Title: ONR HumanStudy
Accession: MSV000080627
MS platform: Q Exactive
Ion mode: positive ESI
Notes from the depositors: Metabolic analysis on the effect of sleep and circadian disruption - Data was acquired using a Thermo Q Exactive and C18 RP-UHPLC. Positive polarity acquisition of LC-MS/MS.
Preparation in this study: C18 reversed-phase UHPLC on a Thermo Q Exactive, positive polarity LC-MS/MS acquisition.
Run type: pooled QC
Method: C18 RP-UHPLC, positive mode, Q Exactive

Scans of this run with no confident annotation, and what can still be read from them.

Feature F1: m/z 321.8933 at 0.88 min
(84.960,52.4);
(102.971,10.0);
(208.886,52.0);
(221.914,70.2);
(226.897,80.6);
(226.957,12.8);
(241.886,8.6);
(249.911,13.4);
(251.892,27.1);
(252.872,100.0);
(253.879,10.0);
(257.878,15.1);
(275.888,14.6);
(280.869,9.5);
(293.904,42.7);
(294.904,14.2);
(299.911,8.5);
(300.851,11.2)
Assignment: Likely inorganic or metal-containing ion.

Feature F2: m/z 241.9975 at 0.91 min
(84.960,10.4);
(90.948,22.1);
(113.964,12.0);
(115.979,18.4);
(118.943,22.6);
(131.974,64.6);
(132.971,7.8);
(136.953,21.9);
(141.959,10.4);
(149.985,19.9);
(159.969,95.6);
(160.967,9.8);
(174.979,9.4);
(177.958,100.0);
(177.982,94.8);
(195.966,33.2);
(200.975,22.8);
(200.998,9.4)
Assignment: Likely inorganic or metal-containing ion.

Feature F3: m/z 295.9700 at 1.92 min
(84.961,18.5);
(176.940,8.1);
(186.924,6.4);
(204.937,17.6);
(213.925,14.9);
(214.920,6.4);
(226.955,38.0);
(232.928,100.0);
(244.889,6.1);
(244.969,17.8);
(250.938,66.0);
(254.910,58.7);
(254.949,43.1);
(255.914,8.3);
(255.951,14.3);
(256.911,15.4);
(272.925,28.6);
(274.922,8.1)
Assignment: Likely inorganic or metal-containing ion.

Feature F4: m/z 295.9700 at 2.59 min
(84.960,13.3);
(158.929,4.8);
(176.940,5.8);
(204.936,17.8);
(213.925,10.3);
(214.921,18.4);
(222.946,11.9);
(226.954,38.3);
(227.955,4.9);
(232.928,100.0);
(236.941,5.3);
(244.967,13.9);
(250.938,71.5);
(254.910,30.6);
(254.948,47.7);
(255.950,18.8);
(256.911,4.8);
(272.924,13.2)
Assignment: Likely inorganic or metal-containing ion.

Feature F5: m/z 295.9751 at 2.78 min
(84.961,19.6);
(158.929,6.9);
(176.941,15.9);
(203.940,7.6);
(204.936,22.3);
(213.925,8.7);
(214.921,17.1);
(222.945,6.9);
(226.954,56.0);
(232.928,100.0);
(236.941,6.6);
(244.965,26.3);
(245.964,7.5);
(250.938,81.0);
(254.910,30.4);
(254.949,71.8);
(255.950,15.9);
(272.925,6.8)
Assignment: Likely inorganic or metal-containing ion.

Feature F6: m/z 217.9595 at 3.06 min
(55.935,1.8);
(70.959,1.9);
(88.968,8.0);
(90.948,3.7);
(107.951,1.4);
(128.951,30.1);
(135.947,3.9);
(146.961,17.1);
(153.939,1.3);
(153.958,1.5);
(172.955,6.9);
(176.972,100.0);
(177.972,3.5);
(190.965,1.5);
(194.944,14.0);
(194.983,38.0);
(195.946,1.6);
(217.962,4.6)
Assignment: Likely inorganic or metal-containing ion.

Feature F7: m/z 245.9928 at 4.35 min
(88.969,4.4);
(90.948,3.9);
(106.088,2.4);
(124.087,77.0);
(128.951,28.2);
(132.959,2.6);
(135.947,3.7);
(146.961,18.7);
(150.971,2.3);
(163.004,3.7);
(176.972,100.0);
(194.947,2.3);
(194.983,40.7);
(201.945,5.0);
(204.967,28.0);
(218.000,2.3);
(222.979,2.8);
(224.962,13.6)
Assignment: Likely inorganic or metal-containing ion.

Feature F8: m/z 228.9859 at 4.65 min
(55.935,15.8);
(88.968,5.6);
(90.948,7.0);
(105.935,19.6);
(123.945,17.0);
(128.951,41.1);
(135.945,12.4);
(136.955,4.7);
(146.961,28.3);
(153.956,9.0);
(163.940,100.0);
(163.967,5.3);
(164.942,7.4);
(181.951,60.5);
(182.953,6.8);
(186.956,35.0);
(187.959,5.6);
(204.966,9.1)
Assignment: Likely inorganic or metal-containing ion.
